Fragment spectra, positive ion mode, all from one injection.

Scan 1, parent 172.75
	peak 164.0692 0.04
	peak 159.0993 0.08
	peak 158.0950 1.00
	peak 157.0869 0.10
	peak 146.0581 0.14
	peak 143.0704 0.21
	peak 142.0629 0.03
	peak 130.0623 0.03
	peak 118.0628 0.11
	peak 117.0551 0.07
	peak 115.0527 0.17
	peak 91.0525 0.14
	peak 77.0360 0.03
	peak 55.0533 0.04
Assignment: Formula: undetermined. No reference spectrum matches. RT = 12.1 min

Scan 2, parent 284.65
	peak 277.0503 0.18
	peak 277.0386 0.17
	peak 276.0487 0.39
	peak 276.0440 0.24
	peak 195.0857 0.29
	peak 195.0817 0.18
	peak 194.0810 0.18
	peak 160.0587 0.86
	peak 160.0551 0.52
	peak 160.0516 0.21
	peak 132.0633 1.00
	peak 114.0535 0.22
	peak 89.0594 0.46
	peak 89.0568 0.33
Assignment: Formula: undetermined. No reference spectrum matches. RT = 12.1 min

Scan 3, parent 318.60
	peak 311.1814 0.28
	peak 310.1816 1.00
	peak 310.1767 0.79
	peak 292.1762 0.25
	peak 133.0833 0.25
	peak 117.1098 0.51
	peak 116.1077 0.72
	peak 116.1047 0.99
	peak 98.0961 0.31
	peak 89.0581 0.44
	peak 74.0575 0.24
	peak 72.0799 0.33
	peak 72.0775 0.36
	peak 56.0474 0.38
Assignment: By mass alone: 98.0961 C6H12N+. Formula: undetermined. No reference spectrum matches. RT = 12.1 min

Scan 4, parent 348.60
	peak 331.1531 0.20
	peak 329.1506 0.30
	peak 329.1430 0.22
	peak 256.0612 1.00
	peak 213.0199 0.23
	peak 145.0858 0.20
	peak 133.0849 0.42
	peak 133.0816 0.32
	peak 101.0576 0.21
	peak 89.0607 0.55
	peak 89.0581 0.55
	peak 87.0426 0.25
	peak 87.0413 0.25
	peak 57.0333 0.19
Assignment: By mass alone: 57.0333 C3H5O+. Formula: undetermined. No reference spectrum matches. RT = 12.1 min

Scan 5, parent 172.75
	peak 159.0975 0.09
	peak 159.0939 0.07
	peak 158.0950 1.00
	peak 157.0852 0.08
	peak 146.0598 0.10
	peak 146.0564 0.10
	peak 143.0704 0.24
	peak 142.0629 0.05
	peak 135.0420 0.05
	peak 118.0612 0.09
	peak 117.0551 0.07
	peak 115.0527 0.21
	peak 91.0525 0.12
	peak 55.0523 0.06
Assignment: Formula: undetermined. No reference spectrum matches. RT = 12.2 min

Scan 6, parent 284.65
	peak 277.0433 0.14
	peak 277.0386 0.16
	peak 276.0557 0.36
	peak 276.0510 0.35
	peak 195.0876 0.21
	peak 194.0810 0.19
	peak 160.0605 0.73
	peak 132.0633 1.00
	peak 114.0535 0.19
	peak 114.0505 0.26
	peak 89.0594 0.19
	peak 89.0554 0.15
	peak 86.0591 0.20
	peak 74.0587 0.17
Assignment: Formula: undetermined. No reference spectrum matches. RT = 12.2 min

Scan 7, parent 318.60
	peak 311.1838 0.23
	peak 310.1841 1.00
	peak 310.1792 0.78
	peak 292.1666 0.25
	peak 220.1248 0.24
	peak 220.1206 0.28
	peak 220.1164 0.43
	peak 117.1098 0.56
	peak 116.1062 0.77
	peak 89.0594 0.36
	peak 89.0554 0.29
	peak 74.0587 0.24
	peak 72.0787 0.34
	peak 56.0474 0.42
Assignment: By mass alone: 89.0594 C4H9O2+. Possible markers: 89.0594 (polyethylene glycol unit). Formula: undetermined. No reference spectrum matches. RT = 12.2 min

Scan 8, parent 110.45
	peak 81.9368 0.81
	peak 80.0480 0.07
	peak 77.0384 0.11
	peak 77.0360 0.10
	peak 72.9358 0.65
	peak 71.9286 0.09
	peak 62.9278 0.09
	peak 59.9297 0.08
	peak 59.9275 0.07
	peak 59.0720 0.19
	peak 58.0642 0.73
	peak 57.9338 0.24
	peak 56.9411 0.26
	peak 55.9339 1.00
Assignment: Formula: undetermined. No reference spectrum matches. RT = 12.2 min

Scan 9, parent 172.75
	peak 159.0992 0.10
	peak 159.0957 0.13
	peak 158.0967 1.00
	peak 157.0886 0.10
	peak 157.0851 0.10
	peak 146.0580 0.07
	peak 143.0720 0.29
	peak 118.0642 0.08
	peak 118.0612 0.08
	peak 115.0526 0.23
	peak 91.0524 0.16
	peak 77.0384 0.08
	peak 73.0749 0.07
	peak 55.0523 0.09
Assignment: Formula: undetermined. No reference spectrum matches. RT = 12.2 min

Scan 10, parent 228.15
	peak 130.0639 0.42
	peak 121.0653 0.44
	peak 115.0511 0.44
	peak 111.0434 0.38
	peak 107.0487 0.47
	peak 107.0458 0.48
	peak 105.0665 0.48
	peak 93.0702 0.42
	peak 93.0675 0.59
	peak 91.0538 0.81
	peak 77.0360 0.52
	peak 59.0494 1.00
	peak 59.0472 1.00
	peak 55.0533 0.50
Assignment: By mass alone: 93.0702 C7H9+. Formula: undetermined. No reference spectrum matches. RT = 12.2 min

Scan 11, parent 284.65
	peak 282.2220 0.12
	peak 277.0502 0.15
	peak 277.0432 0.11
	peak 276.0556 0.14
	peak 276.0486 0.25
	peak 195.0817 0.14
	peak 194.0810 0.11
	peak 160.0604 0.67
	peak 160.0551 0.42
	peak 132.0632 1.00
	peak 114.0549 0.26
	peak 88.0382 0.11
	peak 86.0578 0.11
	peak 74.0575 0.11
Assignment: Formula: undetermined. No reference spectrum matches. RT = 12.2 min

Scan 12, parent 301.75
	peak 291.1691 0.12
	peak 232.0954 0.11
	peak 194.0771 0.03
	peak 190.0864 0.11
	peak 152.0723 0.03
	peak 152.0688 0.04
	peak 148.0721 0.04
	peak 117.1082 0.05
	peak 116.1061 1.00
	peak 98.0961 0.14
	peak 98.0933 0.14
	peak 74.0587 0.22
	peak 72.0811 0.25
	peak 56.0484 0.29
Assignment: By mass alone: 98.0961 C6H12N+, 72.0811 C4H10N+. Formula: undetermined. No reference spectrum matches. RT = 12.2 min

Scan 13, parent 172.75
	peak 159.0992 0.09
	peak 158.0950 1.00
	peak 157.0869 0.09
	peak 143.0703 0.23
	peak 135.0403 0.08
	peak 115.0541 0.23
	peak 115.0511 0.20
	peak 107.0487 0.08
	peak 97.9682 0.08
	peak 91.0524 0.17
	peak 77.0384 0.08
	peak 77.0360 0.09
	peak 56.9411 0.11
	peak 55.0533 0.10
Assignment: Formula: undetermined. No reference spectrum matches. RT = 12.2 min

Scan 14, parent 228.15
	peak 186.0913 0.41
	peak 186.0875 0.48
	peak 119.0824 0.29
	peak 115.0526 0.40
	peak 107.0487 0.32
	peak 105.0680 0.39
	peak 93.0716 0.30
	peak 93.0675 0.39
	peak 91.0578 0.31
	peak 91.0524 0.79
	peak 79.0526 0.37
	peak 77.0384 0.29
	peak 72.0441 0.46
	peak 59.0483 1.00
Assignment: By mass alone: 77.0384 C6H5+. Formula: undetermined. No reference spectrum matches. RT = 12.2 min

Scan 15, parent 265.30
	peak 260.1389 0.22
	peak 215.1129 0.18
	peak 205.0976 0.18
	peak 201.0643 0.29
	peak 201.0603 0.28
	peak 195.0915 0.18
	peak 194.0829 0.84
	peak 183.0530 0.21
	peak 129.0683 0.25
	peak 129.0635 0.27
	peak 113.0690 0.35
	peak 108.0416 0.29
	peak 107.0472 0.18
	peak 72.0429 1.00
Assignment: Formula: undetermined. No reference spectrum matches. RT = 12.2 min

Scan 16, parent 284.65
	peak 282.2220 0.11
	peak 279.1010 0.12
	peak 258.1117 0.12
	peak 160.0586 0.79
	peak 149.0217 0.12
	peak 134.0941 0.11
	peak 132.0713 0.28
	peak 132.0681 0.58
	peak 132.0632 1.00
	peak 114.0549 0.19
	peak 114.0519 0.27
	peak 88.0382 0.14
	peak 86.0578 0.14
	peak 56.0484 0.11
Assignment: Formula: undetermined. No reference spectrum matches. RT = 12.2 min

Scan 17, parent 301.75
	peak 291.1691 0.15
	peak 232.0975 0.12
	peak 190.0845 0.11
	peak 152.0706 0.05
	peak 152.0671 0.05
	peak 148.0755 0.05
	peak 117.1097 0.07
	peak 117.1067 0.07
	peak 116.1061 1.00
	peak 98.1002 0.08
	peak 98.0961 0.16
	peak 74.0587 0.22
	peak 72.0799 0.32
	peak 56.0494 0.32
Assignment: By mass alone: 98.0961 C6H12N+, 56.0494 C3H6N+. Formula: undetermined. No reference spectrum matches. RT = 12.2 min

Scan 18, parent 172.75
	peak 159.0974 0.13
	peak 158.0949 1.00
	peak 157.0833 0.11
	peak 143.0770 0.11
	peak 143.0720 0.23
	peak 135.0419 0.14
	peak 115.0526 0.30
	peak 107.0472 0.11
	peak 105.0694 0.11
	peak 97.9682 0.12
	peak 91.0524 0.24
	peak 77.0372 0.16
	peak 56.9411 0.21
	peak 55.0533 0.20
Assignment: Formula: undetermined. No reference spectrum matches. RT = 12.2 min

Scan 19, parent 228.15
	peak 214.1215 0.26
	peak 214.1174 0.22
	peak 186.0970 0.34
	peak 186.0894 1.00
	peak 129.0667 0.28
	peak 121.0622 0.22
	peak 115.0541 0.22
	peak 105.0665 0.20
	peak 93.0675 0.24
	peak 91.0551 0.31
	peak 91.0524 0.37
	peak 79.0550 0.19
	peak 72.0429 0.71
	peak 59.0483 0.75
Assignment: By mass alone: 115.0541 C9H7+. Formula: undetermined. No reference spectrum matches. RT = 12.2 min

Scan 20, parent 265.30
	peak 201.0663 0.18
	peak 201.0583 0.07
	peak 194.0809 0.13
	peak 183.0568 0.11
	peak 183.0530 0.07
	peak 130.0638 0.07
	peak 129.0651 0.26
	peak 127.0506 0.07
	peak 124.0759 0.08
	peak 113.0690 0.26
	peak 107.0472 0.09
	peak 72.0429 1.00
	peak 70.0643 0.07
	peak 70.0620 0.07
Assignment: Formula: undetermined. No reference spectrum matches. RT = 12.2 min

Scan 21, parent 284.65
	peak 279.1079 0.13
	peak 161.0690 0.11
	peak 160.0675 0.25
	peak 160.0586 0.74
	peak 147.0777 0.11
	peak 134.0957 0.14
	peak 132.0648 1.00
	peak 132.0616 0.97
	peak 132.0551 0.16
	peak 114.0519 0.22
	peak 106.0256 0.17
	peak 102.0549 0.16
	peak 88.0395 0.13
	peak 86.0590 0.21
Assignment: Formula: undetermined. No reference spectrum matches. RT = 12.2 min

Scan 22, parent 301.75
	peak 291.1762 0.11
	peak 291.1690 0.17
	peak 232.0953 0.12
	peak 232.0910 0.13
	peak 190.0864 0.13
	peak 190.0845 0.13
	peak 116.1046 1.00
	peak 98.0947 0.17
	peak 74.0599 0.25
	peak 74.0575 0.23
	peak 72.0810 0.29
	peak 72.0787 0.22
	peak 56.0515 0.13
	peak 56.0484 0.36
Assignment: By mass alone: 74.0599 C3H8NO+, 72.0810 C4H10N+. Formula: undetermined. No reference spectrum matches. RT = 12.2 min

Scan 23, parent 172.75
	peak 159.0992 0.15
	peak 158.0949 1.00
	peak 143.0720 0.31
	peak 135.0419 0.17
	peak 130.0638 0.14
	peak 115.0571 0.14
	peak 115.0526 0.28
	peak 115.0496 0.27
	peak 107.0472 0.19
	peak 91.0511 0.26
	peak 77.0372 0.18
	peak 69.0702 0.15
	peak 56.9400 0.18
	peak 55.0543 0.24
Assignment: Formula: undetermined. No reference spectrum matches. RT = 12.2 min

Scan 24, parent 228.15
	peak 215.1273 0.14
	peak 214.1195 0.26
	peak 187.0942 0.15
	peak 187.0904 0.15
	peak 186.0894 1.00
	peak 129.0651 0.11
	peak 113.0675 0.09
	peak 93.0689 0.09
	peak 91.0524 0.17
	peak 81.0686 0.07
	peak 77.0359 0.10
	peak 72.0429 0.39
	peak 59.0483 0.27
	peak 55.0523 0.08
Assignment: Formula: undetermined. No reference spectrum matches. RT = 12.2 min

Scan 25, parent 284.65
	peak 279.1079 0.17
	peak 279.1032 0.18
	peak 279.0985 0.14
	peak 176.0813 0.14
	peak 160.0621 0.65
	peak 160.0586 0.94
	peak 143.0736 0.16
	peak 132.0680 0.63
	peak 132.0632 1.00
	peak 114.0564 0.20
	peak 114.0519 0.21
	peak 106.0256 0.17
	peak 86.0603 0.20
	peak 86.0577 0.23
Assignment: Formula: undetermined. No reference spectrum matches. RT = 12.2 min

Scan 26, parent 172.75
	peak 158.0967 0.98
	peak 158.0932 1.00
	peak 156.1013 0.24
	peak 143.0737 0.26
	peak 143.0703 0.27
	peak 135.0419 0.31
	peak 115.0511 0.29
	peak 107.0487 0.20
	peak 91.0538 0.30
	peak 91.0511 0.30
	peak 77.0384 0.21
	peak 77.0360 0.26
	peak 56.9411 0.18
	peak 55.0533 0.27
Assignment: Formula: undetermined. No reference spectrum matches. RT = 12.2 min

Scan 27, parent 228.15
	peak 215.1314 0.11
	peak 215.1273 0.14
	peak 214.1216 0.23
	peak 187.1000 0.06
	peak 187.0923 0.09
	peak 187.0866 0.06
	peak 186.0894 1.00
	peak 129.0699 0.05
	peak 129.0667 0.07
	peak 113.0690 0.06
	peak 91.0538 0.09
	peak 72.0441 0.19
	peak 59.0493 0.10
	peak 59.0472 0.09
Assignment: Formula: undetermined. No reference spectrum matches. RT = 12.2 min

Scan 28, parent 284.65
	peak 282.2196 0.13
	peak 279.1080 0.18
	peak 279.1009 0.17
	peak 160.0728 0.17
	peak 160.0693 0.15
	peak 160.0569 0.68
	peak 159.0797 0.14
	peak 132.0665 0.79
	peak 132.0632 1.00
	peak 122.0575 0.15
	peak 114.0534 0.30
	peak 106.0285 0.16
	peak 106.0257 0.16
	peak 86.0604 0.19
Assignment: Formula: undetermined. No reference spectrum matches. RT = 12.2 min

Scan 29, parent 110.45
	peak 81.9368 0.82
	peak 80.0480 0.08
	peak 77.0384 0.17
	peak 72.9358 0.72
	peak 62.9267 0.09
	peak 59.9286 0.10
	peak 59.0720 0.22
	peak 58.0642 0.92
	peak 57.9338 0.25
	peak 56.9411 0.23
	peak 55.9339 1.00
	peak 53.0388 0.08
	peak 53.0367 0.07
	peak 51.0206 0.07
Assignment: Formula: undetermined. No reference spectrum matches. RT = 12.2 min

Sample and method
Study organism: Water
Material: river water passive sampler extract
Method: in-house method, reversed-phase LC-HRMS
Keywords: Network
Repository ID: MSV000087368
